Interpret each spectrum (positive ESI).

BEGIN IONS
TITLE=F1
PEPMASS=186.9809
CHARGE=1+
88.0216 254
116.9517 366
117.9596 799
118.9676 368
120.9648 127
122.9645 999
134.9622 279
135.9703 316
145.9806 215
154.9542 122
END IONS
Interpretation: Reads as inorganic or metal-containing ion. Confidence 0.80. Retention 11.9 min.

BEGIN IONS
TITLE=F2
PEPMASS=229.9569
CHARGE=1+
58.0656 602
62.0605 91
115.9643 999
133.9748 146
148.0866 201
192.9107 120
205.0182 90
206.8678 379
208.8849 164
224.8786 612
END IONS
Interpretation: Reads as inorganic or metal-containing ion. Confidence 0.80. Retention 11.9 min.

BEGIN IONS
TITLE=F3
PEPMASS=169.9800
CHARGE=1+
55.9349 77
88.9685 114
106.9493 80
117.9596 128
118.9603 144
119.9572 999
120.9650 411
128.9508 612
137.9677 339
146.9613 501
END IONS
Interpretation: Reads as inorganic or metal-containing ion. Confidence 0.80. Retention 11.9 min.

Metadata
Species: Mus musculus
Instrument: Q Exactive
Study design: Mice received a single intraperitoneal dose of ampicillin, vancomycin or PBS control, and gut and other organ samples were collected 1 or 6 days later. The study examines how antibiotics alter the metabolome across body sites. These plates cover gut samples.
Sample: method: reverse phase C18, positive ESI, Q Exactive; extract: methanol-water (1:1); material: liver
Study: ABX 3D Mouse Plates 1-16
MassIVE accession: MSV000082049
